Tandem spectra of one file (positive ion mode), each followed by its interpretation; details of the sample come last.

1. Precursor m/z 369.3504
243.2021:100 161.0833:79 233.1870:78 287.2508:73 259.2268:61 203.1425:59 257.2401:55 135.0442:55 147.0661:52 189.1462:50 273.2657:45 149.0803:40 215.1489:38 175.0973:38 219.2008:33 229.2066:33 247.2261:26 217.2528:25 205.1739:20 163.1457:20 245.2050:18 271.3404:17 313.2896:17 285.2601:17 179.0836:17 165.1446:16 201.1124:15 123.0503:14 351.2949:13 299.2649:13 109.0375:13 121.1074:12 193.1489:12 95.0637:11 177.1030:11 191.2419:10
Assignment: Ion formula C27H45+; adduct and structure open. A better scan would help confirm this. Some main peaks are unassigned, so the spectrum may be mixed. tR 25.7 min.

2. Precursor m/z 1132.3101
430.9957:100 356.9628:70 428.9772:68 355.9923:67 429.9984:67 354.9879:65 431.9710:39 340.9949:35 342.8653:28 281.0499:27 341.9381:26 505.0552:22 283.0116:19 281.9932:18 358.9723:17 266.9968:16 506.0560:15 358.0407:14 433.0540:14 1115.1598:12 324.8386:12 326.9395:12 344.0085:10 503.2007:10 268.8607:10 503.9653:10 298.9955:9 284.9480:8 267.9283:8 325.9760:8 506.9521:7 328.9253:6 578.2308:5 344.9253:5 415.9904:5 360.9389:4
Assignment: Likely siloxane background ion. A better scan would help confirm this. (p = 0.93). tR 25.4 min.

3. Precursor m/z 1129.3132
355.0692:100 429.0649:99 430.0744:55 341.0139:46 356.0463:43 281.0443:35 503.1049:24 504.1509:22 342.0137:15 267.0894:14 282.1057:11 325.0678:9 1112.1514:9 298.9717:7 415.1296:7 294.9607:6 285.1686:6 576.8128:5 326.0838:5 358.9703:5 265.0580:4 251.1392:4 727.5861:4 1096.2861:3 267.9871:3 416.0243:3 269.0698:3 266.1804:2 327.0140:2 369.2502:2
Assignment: Likely siloxane background ion. A better scan would help confirm this. (p = 0.93). tR 25.5 min.

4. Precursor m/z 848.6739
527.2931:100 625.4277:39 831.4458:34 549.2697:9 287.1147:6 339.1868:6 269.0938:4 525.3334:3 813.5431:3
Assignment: Ion formula C54H90NO6+; adduct and structure open. A better scan would help confirm this. Some main peaks are unassigned, so the spectrum may be mixed. tR 25.3 min.

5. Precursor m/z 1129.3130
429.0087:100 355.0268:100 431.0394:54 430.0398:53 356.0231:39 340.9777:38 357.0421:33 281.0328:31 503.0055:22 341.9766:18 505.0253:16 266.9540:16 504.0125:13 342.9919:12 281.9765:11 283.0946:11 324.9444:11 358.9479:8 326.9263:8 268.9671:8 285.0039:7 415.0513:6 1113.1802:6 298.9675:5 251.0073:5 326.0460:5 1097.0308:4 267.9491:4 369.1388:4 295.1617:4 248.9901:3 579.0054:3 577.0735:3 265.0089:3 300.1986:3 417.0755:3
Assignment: Likely siloxane background ion. A better scan would help confirm this. (p = 0.93). tR 25.3 min.

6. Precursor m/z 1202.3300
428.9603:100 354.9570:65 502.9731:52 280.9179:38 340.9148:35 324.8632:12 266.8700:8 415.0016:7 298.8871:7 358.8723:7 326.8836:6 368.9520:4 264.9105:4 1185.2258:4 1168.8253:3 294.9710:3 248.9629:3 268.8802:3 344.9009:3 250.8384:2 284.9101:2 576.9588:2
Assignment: Likely siloxane background ion. A better scan would help confirm this. (p = 0.93). tR 25.7 min.

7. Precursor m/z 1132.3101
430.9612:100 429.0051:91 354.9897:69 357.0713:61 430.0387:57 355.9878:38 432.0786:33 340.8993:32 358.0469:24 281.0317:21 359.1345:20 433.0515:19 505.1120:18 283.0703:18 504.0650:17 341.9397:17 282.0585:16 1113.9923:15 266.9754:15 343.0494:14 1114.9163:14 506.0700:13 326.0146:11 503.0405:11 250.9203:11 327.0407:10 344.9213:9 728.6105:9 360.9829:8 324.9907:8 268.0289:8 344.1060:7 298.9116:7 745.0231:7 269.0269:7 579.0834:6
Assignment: Likely siloxane background ion. A better scan would help confirm this. (p = 0.93). tR 25.6 min.

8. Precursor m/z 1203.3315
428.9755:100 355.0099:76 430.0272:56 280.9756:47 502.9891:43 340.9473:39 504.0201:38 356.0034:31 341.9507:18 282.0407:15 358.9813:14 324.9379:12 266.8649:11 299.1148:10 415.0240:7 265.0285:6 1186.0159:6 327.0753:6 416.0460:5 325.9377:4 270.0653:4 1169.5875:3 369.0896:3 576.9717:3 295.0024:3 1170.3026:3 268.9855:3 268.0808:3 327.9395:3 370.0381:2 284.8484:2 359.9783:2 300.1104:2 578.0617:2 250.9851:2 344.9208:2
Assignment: Likely siloxane background ion. A better scan would help confirm this. (p = 0.93). tR 25.7 min.

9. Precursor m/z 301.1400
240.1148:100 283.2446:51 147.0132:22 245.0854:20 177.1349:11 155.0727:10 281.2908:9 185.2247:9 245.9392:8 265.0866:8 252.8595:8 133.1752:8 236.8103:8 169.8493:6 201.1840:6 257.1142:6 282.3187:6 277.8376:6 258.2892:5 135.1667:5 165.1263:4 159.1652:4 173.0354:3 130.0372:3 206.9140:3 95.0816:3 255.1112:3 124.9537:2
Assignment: Tentative composition C16H22NaO4+. A better scan would help confirm this. tR 25.5 min.

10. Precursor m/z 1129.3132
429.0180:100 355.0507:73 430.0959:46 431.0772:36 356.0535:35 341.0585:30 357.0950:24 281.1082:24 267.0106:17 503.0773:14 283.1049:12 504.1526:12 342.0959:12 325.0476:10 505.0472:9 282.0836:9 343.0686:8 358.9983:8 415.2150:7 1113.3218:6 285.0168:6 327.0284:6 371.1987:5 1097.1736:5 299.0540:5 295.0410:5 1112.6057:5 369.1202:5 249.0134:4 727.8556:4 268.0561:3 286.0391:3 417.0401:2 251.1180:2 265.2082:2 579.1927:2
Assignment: Likely siloxane background ion. A better scan would help confirm this. (p = 0.93). tR 25.5 min.

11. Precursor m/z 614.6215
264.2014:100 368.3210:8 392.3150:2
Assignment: Tentative composition C42H80NO+. A better scan would help confirm this. Some main peaks are unassigned, so the spectrum may be mixed. tR 25.3 min.

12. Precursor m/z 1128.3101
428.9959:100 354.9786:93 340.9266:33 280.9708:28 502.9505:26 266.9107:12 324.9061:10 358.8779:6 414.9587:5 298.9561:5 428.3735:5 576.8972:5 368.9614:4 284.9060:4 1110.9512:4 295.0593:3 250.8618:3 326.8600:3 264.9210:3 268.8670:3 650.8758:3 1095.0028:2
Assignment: Likely siloxane background ion. A better scan would help confirm this. (p = 0.93). tR 25.4 min.

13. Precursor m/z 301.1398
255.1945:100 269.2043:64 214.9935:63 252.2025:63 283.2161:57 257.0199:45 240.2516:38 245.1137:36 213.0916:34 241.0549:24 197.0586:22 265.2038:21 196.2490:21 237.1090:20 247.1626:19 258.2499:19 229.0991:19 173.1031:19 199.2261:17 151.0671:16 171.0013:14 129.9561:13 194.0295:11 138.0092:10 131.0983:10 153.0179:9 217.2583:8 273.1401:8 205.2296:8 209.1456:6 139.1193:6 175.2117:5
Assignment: Tentative composition C16H22NaO4+. A better scan would help confirm this. tR 25.7 min.

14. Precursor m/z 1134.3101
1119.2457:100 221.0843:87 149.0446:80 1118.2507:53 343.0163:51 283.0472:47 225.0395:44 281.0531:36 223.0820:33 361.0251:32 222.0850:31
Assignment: Likely siloxane background ion. (p = 0.95). tR 25.4 min.

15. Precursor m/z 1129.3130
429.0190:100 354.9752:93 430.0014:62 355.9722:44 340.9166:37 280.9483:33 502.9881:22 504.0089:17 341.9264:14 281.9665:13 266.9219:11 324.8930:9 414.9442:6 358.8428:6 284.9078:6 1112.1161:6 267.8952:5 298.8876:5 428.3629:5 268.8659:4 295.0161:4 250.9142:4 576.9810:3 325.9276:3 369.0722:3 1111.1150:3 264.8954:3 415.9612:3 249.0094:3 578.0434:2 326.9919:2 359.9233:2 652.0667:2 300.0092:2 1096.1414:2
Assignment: Likely siloxane background ion. A better scan would help confirm this. (p = 0.93). tR 25.4 min.

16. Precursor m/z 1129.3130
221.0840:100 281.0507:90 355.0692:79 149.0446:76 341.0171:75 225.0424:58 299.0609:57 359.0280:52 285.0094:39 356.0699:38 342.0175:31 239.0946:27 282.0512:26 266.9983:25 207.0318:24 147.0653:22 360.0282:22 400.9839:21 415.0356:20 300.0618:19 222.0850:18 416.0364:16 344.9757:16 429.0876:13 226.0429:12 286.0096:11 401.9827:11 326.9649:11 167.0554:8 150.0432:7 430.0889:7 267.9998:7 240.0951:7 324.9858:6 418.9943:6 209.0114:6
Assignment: Small ions: 149.0446 C5H9O5+, 147.0653 C6H11O4+. tR 25.3 min.

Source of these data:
Organism: Homo sapiens
Acquired on: LTQ Velos ETD
Study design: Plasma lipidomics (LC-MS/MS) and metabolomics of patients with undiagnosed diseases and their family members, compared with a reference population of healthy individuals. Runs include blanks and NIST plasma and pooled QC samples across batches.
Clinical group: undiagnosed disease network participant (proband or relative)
Method: LC-MS/MS lipidomics, positive mode
Material: blood plasma
Dataset: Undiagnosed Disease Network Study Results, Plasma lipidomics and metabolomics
